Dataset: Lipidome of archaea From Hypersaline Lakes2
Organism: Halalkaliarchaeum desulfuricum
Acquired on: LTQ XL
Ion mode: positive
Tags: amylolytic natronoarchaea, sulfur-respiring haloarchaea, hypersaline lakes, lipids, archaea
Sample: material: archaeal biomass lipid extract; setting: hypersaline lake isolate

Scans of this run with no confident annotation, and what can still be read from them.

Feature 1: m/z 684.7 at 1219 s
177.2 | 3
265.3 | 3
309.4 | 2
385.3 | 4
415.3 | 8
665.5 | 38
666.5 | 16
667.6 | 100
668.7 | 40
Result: Reads as inorganic or metal-containing ion. Confidence 0.65.

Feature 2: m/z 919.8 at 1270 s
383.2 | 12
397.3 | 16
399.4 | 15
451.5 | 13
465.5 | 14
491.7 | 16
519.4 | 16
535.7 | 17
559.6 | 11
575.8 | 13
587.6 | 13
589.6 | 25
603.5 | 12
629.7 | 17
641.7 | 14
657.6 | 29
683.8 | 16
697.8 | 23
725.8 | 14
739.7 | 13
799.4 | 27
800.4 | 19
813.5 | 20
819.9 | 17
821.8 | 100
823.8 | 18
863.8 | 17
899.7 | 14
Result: Tentative composition C61H107O5+.

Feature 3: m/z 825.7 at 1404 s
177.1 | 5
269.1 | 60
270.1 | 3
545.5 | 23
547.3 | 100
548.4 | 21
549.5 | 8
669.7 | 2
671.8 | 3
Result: Tentative composition C54H97O5+.

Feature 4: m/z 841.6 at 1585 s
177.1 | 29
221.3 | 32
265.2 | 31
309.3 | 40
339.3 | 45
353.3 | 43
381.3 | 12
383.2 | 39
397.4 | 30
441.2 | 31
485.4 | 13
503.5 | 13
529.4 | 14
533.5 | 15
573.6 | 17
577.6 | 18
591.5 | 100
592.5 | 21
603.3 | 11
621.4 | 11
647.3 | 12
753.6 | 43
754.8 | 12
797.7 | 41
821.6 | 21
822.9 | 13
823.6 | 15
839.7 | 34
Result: A weak lead: PE 42:4, C47H86NO8P, [M+NH4]+.

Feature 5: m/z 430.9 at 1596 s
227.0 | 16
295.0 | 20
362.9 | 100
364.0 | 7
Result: Reads as inorganic or metal-containing ion. Confidence 0.65.

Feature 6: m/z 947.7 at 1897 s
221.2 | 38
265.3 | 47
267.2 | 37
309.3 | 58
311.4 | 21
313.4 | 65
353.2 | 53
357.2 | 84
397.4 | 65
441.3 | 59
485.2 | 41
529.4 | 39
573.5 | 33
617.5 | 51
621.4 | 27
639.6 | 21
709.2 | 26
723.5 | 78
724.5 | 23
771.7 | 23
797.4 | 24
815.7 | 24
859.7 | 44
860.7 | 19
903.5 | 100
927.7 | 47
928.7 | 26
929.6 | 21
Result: Tentative composition C63H95O6+.

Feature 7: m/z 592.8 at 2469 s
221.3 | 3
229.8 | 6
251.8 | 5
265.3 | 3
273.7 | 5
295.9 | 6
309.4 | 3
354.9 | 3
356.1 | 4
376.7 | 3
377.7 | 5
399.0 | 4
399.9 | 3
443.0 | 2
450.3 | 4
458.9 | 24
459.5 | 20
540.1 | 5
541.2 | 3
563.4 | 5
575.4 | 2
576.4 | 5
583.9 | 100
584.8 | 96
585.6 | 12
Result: Reads as inorganic or metal-containing ion. Confidence 0.65.

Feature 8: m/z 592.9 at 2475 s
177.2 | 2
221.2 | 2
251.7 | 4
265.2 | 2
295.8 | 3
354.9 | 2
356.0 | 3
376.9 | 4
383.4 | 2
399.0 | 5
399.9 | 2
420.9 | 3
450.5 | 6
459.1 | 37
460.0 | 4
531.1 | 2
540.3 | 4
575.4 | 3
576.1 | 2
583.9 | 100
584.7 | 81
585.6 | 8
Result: Reads as inorganic or metal-containing ion. Confidence 0.65.
